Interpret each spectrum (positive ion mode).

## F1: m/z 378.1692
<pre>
86.0971 ... 30
116.0702 ... 6 = C5H10NO2+
120.0823 ... 8
124.0878 ... 6
132.0660 ... 7
133.0301 ... 5
133.0601 ... 5 = C4H9N2O3+
142.0867 ... 6
150.0591 ... 14
155.0513 ... 5 = C8H11OS+
155.1223 ... 5
183.0839 ... 5
185.0853 ... 5
199.0859 ... 7 = C12H11N2O+
200.1231 ... 6
201.1229 ... 100 = C9H17N2O3+
202.1222 ... 8 = C13H16NO+
217.0987 ... 6 = C9H17N2O2S+
217.1229 ... 5
218.1394 ... 23 = C13H18N2O+•
219.1377 ... 6 = C14H19O2+
229.1189 ... 25 = C13H15N3O+•
230.1095 ... 7
233.0621 ... 6 = C13H13O2S+
234.1263 ... 6 = C9H20N3O2S+
235.1460 ... 10 = C10H23N2O2S+
244.1402 ... 5
263.1373 ... 6 = C14H19N2O3+
295.1693 ... 5
308.1708 ... 5
319.1345 ... 11
341.1832 ... 6
359.1682 ... 11
361.1407 ... 5 = C15H25N2O6S+ loss of NH3
376.1302 ... 8
376.1833 ... 9
</pre>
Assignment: C15H28N3O6S+; most likely C15H27N3O6S as [M+H]+. No structure assigned. Confidence 0.83. Retention 164 s.
Candidates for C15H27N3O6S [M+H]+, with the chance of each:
  Asp-Leu-Met, CSCCC(NC(=O)C(CC(C)C)NC(=O)C(N)CC(=O)O)C(=O)O, p=0.20
  Asp-Ile-Met, CCC(C)C(NC(=O)C(N)CC(=O)O)C(=O)NC(CCSC)C(=O)O, p=0.12
  Val-Glu-Met, CSCCC(NC(=O)C(CCC(=O)O)NC(=O)C(N)C(C)C)C(=O)O, p=0.08
  Leu-Asp-Met, CSCCC(NC(=O)C(CC(=O)O)NC(=O)C(N)CC(C)C)C(=O)O, p=0.07
  something else, p=0.53

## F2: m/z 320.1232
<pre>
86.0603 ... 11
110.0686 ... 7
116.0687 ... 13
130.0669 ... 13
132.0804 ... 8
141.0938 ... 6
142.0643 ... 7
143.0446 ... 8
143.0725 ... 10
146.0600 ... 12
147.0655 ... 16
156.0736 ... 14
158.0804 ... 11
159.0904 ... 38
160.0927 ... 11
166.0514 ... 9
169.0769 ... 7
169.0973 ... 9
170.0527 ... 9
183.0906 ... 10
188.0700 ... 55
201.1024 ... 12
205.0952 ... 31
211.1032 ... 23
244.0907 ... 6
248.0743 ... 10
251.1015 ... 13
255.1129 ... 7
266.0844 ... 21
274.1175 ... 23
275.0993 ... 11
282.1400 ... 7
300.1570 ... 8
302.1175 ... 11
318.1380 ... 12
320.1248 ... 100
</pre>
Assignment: Tentative formulas, best first: C15H18N3O5+, score 0.57. If right, neutral C15H17N3O5, [M+H]+. Under C15H18N3O5+: assigned ions: 274.1175 C14H16N3O3+, 251.1015 C12H15N2O4+, 244.0907 C9H14N3O5+, 205.0952 C11H13N2O2+, 188.0700 C11H10NO2+, 183.0906 C12H11N2+, 169.0973 C8H13N2O2+, 159.0904 C10H11N2+, 158.0804 C7H12NO3+, 146.0600 C9H8NO+, 143.0446 C5H7N2O3+, 142.0643 C10H8N+, 132.0804 C9H10N+, 86.0603 C4H8NO+. Mass differences fit CH2O2 to 274.1175. Retention 158 s.

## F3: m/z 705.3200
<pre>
165.1012 ... 14 = C9H13N2O+
171.0760 ... 7 = C7H11N2O3+
173.0900 ... 18
174.0949 ... 6
183.0762 ... 10 = C8H11N2O3+
183.1056 ... 5
189.0871 ... 22
252.1343 ... 4
266.1079 ... 24 = C7H16N5O6+
267.1150 ... 4
268.1231 ... 6 = C7H18N5O6+
270.1443 ... 85
271.1502 ... 7
272.1485 ... 5
286.1387 ... 27
309.1784 ... 5 = C16H25N2O4+
333.1557 ... 11
334.1561 ... 4
347.1679 ... 4
363.1667 ... 8
379.1710 ... 9
392.1993 ... 5
408.1863 ... 11
409.2039 ... 6
418.1785 ... 6
420.1736 ... 7
436.1779 ... 30
437.1851 ... 6
440.2175 ... 15
533.1855 ... 4 = C24H29N4O10+
533.2271 ... 12
537.2664 ... 30
538.2687 ... 12
539.2726 ... 5
687.3113 ... 5
705.3174 ... 100 = C31H45N8O11+ (precursor)
</pre>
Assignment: C31H45N8O11+; most likely C31H44N8O11 as [M+H]+. No structure assigned. Confidence 0.76. Retention 151 s.

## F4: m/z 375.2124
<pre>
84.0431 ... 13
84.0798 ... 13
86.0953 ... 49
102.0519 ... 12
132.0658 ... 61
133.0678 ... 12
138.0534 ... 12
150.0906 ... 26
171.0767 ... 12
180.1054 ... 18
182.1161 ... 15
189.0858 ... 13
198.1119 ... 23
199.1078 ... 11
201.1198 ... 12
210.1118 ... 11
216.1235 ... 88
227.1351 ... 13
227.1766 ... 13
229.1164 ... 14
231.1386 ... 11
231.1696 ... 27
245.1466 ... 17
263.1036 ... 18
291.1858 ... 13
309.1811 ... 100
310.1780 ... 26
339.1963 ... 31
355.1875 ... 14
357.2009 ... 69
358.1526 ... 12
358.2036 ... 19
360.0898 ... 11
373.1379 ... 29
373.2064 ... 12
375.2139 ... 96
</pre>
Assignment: Mass differences fit H2O to 357.2009. By mass alone: 86.0953 C5H12N+, 84.0798 C5H10N+, 84.0431 C4H6NO+. Commonly read as 86.0953 (leucine or isoleucine immonium), though other structures fit. Retention 150 s.

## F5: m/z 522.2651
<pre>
86.0975 ... 5
164.1070 ... 20 = C10H14NO+
196.1302 ... 9
199.1787 ... 6 = C11H23N2O+
212.1270 ... 48 = C11H18NO3+
227.1795 ... 5 = C17H23+
230.1381 ... 88 = C11H20NO4+
231.1430 ... 14
239.1378 ... 6 = C12H19N2O3+
248.1451 ... 12
277.1930 ... 37 = C21H25+
278.1935 ... 5
305.1922 ... 11
306.1925 ... 6
307.1998 ... 11 = C17H27N2O3+
325.1428 ... 16
325.2132 ... 10 = C20H27N3O+•
335.2007 ... 8
343.2240 ... 6
360.2145 ... 8 = C21H30NO4+
371.2111 ... 5
373.1633 ... 6 = C21H25O6+
420.2174 ... 6 = C14H34N3O11+
436.1924 ... 5
438.2229 ... 100 = C21H32N3O7+ loss of CH8O4
439.2268 ... 22
450.2207 ... 17 = C22H32N3O7+ loss of H8O4
468.2354 ... 48
469.2384 ... 10
486.2450 ... 24
487.2483 ... 9
504.2563 ... 47
505.2604 ... 5
519.2998 ... 7
520.2421 ... 8
522.2634 ... 70 = C22H40N3O11+ (precursor)
</pre>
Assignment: Tentative composition C22H40N3O11+. Confidence 0.60. Retention 151 s.

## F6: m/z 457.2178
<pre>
121.0646 ... 9 = C8H9O+
129.1003 ... 10
132.0645 ... 8 = C5H10NO3+
136.0746 ... 45 = C8H10NO+
138.0530 ... 10
148.0767 ... 5
160.0719 ... 6
166.0505 ... 5
170.0826 ... 7
187.0743 ... 9 = C12H11O2+
188.0907 ... 11 = C8H14NO4+
210.1119 ... 6 = C11H16NO3+
212.1272 ... 10 = C11H18NO3+
214.0877 ... 17
218.0813 ... 9 = C12H12NO3+
235.1439 ... 6 = C13H19N2O2+
244.0950 ... 6 = C14H14NO3+
262.1064 ... 10 = C14H16NO4+
279.1355 ... 5 = C19H19O2+
280.1174 ... 40 = C14H18NO5+
283.1680 ... 6 = C19H23O2+
295.1642 ... 36 = C15H23N2O4+
296.1672 ... 5
297.1451 ... 14
298.1422 ... 5 = C18H20NO3+
313.0909 ... 7 = C14H17O8+
373.1751 ... 79 = C20H25N2O5+ loss of CH8O4
374.1797 ... 20
378.1961 ... 7
403.1902 ... 16
421.1967 ... 100 = C21H29N2O7+ loss of 2 H2O
422.1977 ... 26
439.2078 ... 58
440.2121 ... 11
455.2182 ... 9
457.2151 ... 53 = C21H33N2O9+ (precursor)
</pre>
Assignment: C21H33N2O9+; most likely C21H32N2O9 as [M+H]+. No structure assigned. Confidence 0.87. Retention 154 s.

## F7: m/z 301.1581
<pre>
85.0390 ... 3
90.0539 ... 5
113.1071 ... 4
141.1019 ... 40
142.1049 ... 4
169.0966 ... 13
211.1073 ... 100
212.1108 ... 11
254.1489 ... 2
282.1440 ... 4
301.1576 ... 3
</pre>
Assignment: Tentative formulas, best first: C14H25N2O3S+, score 0.49. By mass alone: 141.1019 C7H13N2O+. Retention 158 s.

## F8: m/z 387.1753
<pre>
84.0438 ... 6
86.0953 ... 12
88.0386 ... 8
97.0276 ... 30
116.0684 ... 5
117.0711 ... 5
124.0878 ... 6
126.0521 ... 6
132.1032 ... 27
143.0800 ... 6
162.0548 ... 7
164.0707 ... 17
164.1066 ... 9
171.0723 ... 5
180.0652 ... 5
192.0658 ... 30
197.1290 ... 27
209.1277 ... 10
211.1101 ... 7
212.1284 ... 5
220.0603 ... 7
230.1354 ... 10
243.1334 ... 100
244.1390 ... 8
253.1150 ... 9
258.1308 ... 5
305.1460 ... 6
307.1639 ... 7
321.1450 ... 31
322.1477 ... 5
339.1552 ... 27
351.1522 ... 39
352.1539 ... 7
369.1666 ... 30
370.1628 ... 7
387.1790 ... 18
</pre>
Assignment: Mass differences fit 2 H2O to 351.1522. By mass alone: 164.1066 C10H14NO+, 143.0800 C6H11N2O2+, 88.0386 C3H6NO2+, 86.0953 C5H12N+, 84.0438 C4H6NO+. Retention 152 s.

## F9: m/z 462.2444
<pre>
116.0700 ... 20 = C5H10NO2+
122.0601 ... 5 = C7H8NO+
152.0696 ... 4 = C8H10NO2+
154.0865 ... 5
170.0821 ... 9
188.0910 ... 50 = C8H14NO4+
189.0946 ... 5
206.1015 ... 8 = C8H16NO5+
212.1272 ... 12 = C11H18NO3+
230.1382 ... 6 = C11H20NO4+
234.1324 ... 6 = C10H20NO5+
235.1439 ... 23 = C13H19N2O2+
236.1486 ... 4
237.1592 ... 4
263.1388 ... 26
264.1427 ... 3
265.1523 ... 10 = C14H21N2O3+
283.1638 ... 36 = C14H23N2O4+
284.1682 ... 8
293.1486 ... 16
300.1932 ... 7 = C19H26NO2+
301.1761 ... 10 = C17H23N3O2+•
311.1601 ... 16 = C15H23N2O5+
319.1870 ... 4
329.1705 ... 17 = C15H25N2O6+
347.1829 ... 6
378.2011 ... 100 = C19H28N3O5+ loss of CH8O4
379.2040 ... 24
390.2007 ... 7 = C20H28N3O5+ loss of H8O4
408.2125 ... 30 = C20H30N3O6+ loss of 3 H2O
409.2202 ... 6
426.2230 ... 21 = C20H32N3O7+ loss of 2 H2O
427.2265 ... 5
444.2336 ... 20 = C20H34N3O8+ loss of H2O
445.2376 ... 5
462.2449 ... 33 = C20H36N3O9+ (precursor)
</pre>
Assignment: C20H36N3O9+; most likely C20H35N3O9 as [M+H]+. No structure assigned. Confidence 0.85. Retention 155 s.
Candidates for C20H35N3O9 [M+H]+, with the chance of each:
  CC(C)CC(NC(=O)C(C)NCC(=O)C(O)C(O)C(O)CO)C(=O)N1CCCC1C(=O)O (in silico), p=0.11
  CCC(C)C(NC(=O)C(C)NCC(=O)C(O)C(O)C(O)CO)C(=O)N1CCCC1C(=O)O (in silico), p=0.04
  something else, p=0.85

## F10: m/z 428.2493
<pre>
86.0945 ... 15
120.0567 ... 10 = C8H8O+•
120.0794 ... 26 = C8H10N+
155.1175 ... 41 = C8H15N2O+
169.1327 ... 36 = C9H17N2O+
183.0764 ... 7 = C8H11N2O3+
183.1122 ... 90 = C9H15N2O2+
184.1173 ... 11
189.0883 ... 9
197.1264 ... 12
198.0907 ... 14 = C13H12NO+
198.1151 ... 8
228.0978 ... 7
230.1344 ... 9
246.1124 ... 7
246.1444 ... 12 = C10H20N3O4+
264.1243 ... 27 = C17H16N2O+•
265.1291 ... 7
265.1563 ... 13 = C17H19N3+•
268.2015 ... 11 = C14H26N3O2+
296.1951 ... 42 = C15H26N3O3+
297.1972 ... 11
329.1794 ... 8 = C14H25N4O5+ loss of C5H9NO
343.1648 ... 37
373.1761 ... 9
386.1346 ... 11
390.1761 ... 10
391.1868 ... 51
392.1874 ... 18
408.1791 ... 9
409.1530 ... 7
409.1961 ... 41
410.1977 ... 14
411.2225 ... 7 = C19H31N4O6+ loss of NH3
426.1982 ... 22
428.2490 ... 100 = C19H34N5O6+ (precursor)
</pre>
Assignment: C19H34N5O6+; most likely C19H33N5O6 as [M+H]+. No structure assigned. Class: Carboxylic acids and derivatives. Confidence 0.85. Retention 153 s.

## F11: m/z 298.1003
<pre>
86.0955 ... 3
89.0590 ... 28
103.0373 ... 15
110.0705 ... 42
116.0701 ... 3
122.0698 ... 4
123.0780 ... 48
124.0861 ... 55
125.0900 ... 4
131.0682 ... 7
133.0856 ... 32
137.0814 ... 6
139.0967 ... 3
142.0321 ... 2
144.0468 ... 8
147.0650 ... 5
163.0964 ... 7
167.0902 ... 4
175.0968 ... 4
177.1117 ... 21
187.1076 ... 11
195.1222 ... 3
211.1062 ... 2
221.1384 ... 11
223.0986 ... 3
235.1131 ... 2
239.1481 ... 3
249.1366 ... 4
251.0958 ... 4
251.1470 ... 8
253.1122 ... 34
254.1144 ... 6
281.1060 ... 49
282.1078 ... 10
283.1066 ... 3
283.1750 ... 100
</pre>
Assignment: By mass alone: 133.0856 C6H13O3+, 124.0861 C6H10N3+, 110.0705 C5H8N3+, 89.0590 C4H9O2+. Commonly read as 133.0856 (polyethylene glycol unit), 110.0705 (histidine immonium), 89.0590 (polyethylene glycol unit), though other structures fit. Retention 153 s.

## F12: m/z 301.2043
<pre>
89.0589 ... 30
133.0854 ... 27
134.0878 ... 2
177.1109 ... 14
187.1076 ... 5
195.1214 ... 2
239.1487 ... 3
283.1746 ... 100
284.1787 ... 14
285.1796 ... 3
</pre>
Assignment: By mass alone: 89.0589 C4H9O2+. Commonly read as 89.0589 (polyethylene glycol unit), though other structures fit. Retention 152 s.

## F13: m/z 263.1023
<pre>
81.0394 ... 2
84.0420 ... 5
91.0538 ... 22 = C7H7+
100.0190 ... 2
103.0539 ... 2
116.0704 ... 23 = C5H10NO2+
120.0803 ... 34 = C8H10N+
121.0823 ... 3
123.0731 ... 3
130.0631 ... 10
132.1039 ... 3
147.0900 ... 3
157.0755 ... 7 = C10H9N2+
158.0599 ... 3
165.0765 ... 2
175.0865 ... 42 = C10H11N2O+ loss of C3H4O3
176.0887 ... 3
189.9738 ... 3
190.0847 ... 2
203.0811 ... 25 = C11H11N2O2+ loss of C2H4O2
204.0813 ... 3
216.1068 ... 3
236.1055 ... 2
245.0925 ... 100
246.0935 ... 11
263.1010 ... 10 = C13H15N2O4+ (precursor)
</pre>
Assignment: The ion is C13H15N2O4+. Class: Carboxylic acids and derivatives. Confidence 1.00. Retention 157 s.

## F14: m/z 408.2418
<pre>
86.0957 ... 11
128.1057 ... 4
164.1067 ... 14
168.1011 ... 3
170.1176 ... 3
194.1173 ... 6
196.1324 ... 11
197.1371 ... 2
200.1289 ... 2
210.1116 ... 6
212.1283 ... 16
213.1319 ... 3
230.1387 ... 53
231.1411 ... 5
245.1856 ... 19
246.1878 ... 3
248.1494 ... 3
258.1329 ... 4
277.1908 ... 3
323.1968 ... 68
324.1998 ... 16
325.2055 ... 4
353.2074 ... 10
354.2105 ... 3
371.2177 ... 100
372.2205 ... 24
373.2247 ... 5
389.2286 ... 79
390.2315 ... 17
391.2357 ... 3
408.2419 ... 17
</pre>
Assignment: By mass alone: 164.1067 C10H14NO+, 86.0957 C5H12N+. Retention 156 s.

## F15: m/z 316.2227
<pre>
86.0953 ... 90 = C5H12N+
87.0431 ... 7 = C4H7O2+
89.0583 ... 29
103.0392 ... 32 = C4H7O3+
116.0700 ... 16 = C5H10NO2+
122.0700 ... 11 = C6H8N3+
123.0762 ... 6 = C3H11N2O3+
131.0687 ... 8 = C6H11O3+
132.0646 ... 10 = C5H10NO3+
132.0986 ... 4
133.0866 ... 16
163.0975 ... 6
165.1095 ... 5
175.0989 ... 7
177.1102 ... 14
185.0941 ... 5
191.0887 ... 7
194.0816 ... 5
199.1806 ... 52 = C11H23N2O+
200.1834 ... 8
201.1242 ... 19 = C12H15N3+•
203.1399 ... 16 = C12H17N3+•
215.1349 ... 5
227.1728 ... 50
228.1765 ... 5
235.1164 ... 12
251.1491 ... 8
253.1282 ... 10
258.1116 ... 5
261.1298 ... 13
279.1431 ... 10
281.1049 ... 6
297.1528 ... 100
298.1607 ... 22
299.1572 ... 8
314.1794 ... 8
</pre>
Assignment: C15H30N3O4+; most likely C15H29N3O4 as [M+H]+. No structure assigned. Class: Carboxylic acids and derivatives. This scan alone may not settle the call. Confidence 0.81. Retention 154 s.
Candidates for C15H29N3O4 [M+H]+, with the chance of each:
  CCCCC(=O)NCCCCCNC(=O)CCC(N)C(=O)O (in silico), p=0.07
  CC(C)CC(=O)NCCCCCNC(=O)CCC(N)C(=O)O (in silico), p=0.03
  something else, p=0.90

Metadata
Organism or sample type: Homo sapiens
MS platform: maXis impact HD
Study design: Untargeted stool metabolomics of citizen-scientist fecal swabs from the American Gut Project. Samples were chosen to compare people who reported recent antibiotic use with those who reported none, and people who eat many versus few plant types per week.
Material: stool (fecal swab)
Extract: 90% ethanol-water
Method: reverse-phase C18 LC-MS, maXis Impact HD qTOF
Dataset: American Gut Phase 1 - Metabolomics
